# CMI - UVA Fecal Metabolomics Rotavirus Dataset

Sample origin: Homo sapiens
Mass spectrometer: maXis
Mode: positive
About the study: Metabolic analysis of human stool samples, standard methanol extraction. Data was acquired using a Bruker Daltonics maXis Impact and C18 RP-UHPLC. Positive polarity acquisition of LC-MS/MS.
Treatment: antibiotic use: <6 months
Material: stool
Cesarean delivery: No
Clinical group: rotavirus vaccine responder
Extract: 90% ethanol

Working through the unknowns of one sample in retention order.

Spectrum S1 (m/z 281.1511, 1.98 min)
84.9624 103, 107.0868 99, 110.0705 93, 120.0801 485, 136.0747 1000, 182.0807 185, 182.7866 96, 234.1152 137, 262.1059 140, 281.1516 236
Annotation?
Best ion formula, uncertain: C14H21N2O4+.

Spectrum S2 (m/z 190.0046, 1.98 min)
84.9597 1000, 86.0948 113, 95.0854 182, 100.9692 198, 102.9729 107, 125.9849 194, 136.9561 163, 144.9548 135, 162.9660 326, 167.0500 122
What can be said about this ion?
Likely inorganic or metal-containing ion.

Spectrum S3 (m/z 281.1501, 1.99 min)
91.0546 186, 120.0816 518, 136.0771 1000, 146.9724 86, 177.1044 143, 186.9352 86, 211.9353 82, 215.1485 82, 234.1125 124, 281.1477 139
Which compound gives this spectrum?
Composition C14H21N2O4+; not identified further. This scan alone may not settle the call.

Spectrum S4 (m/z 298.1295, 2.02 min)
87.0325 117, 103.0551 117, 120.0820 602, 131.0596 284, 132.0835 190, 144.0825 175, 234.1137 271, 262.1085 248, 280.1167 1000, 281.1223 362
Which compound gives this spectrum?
Best ion formula, uncertain: C14H20NO6+.

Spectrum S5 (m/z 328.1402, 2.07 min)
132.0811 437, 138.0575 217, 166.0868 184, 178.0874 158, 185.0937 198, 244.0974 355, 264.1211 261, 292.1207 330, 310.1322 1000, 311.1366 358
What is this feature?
Likely formula C15H21NO7 ([M+H]+, ion C15H22NO7+).

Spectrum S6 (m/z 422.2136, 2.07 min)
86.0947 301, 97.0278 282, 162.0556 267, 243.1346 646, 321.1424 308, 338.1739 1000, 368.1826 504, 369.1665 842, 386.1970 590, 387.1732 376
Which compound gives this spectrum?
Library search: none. No confident formula. Neutral losses: 3 H2O to 368.1826.

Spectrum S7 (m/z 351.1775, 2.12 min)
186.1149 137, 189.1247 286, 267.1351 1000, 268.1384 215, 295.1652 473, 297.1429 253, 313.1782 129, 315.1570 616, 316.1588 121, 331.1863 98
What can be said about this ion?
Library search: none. No confident formula. Neutral losses: 2 H2O to 315.1570, C6H10O5 to 189.1247.

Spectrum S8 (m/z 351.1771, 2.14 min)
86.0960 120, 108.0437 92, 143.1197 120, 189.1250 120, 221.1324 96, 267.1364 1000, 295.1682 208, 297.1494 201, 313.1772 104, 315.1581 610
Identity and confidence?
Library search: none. No confident formula. By mass alone: 86.0960 C5H12N+.

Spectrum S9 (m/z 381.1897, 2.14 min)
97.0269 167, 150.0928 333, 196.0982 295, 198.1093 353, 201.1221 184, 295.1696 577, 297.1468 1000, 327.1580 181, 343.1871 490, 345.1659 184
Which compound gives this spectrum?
Best ion formula, uncertain: C18H30NaO7+. The call may need more than this one scan.

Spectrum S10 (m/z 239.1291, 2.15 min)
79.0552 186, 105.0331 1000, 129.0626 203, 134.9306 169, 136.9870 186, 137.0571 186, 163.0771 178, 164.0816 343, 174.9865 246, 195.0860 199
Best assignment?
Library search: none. No confident formula.

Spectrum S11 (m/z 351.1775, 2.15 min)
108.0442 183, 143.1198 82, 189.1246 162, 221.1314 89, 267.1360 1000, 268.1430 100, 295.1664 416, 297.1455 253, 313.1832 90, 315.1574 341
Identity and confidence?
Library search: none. No confident formula. Neutral losses: 3 H2O to 297.1455, C6H10O5 to 189.1246.

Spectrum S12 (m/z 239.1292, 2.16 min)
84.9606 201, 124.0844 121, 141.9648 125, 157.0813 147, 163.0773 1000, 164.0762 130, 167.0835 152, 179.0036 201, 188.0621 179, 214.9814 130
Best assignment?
Composition C13H19O4+; not identified further. This scan alone may not settle the call. Some main peaks are unassigned, so the spectrum may be mixed.

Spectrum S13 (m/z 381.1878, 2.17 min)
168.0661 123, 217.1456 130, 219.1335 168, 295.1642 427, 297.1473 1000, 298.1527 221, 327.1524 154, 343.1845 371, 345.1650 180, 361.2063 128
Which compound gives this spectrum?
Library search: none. No confident formula. Neutral losses: 2 H2O to 345.1650, C6H10O5 to 219.1335. By mass alone: 168.0661 C8H10NO3+.

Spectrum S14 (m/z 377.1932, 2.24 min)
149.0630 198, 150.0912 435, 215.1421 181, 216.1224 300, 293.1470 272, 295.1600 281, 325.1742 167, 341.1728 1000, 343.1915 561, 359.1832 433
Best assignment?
Likely formula C16H28N2O8 ([M+H]+, ion C16H29N2O8+). Class: Carboxylic acids and derivatives. This scan alone may not settle the call.
Possible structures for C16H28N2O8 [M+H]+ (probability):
- CC(C)C(NCC(=O)C(O)C(O)C(O)CO)C(=O)N1CCCC1C(=O)O (in silico): 0.08
- CC(C)C(NCC1(O)OC(CO)C(O)C1O)C(=O)N1CCCC1C(=O)O (in silico): 0.04
- none of these: 0.88

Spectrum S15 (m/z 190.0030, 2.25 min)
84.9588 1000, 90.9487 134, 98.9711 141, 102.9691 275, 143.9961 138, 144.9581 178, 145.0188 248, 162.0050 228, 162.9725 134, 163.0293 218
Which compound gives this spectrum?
Likely inorganic or metal-containing ion. This scan alone may not settle the call.

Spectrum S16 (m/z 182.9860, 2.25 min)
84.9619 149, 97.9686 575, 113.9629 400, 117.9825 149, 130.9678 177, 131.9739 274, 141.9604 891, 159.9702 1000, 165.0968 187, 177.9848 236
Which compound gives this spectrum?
Likely inorganic or metal-containing ion.

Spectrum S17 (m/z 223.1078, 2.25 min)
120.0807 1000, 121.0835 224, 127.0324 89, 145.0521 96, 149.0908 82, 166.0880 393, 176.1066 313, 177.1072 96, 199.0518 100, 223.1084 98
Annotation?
Likely formula C11H14N2O3 ([M+H]+, ion C11H15N2O3+).

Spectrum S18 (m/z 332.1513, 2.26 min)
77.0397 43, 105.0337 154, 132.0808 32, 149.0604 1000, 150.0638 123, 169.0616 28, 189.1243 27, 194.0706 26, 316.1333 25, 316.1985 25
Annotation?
Best ion formula, uncertain: C18H22NO5+. This scan alone may not settle the call.

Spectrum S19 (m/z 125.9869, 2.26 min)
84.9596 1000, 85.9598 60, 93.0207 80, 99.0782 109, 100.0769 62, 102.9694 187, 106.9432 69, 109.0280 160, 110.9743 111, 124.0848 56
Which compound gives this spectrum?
Likely inorganic or metal-containing ion.

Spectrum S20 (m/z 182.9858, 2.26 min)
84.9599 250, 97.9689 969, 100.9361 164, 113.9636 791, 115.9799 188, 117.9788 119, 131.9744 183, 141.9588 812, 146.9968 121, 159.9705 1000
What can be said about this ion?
Likely inorganic or metal-containing ion.

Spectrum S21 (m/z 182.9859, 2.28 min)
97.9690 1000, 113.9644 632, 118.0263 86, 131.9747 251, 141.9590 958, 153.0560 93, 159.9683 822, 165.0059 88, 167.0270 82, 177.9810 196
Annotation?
Likely inorganic or metal-containing ion.

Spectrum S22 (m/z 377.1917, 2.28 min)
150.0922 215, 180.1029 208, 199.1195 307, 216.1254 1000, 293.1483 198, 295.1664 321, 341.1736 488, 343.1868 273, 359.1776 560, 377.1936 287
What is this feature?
Best ion formula, uncertain: C16H29N2O8+. This scan alone may not settle the call.

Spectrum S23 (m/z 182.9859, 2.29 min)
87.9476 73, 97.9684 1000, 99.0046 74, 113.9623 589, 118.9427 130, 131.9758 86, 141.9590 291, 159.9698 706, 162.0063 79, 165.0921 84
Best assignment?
Likely inorganic or metal-containing ion.

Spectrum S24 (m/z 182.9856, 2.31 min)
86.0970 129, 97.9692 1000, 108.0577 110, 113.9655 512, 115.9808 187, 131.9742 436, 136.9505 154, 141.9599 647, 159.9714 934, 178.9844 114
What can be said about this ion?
Likely inorganic or metal-containing ion.

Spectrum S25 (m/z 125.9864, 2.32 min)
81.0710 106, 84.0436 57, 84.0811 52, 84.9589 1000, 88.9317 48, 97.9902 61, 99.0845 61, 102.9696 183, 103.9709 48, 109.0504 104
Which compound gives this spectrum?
Likely inorganic or metal-containing ion.

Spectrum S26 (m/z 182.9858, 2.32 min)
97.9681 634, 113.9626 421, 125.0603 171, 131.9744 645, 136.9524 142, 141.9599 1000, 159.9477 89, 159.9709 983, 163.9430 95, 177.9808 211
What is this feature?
Likely inorganic or metal-containing ion.

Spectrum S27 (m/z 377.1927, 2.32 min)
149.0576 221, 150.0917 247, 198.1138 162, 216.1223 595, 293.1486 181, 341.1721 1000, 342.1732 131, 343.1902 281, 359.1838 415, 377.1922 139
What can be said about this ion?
Likely formula C16H28N2O8 ([M+H]+, ion C16H29N2O8+). This scan alone may not settle the call.

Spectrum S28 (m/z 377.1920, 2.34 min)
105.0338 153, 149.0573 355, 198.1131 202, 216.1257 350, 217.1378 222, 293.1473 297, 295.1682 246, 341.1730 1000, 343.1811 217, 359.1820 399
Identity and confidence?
Best ion formula, uncertain: C16H29N2O8+. This scan alone may not settle the call.

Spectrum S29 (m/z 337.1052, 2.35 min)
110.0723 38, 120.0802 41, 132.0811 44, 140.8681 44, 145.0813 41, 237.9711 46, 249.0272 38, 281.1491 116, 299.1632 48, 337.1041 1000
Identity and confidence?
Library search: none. No confident formula. By mass alone: 132.0811 C9H10N+, 120.0802 C8H10N+.

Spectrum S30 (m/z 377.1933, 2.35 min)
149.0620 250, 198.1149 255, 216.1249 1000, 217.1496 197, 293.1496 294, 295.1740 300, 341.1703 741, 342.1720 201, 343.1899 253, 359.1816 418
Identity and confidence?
Best ion formula, uncertain: C16H29N2O8+. This scan alone may not settle the call.

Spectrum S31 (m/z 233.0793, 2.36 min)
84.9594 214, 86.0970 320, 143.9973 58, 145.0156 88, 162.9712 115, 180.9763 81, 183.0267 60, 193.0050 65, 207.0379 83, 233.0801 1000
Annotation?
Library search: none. No confident formula. By mass alone: 86.0970 C5H12N+.

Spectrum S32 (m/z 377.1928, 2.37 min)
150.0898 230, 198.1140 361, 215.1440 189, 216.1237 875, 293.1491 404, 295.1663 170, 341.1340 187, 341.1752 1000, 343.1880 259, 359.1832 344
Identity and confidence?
Best ion formula, uncertain: C16H29N2O8+. This scan alone may not settle the call.

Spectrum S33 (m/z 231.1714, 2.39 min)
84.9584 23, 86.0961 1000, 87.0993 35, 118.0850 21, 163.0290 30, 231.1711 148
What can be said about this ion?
Likely formula C11H22N2O3 ([M+H]+, ion C11H23N2O3+). Class: Carboxylic acids and derivatives. This scan alone may not settle the call.

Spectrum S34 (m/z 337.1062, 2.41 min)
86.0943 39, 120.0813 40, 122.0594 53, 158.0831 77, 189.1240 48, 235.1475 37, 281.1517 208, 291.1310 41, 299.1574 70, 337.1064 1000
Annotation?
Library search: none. No confident formula. By mass alone: 120.0813 C8H10N+.
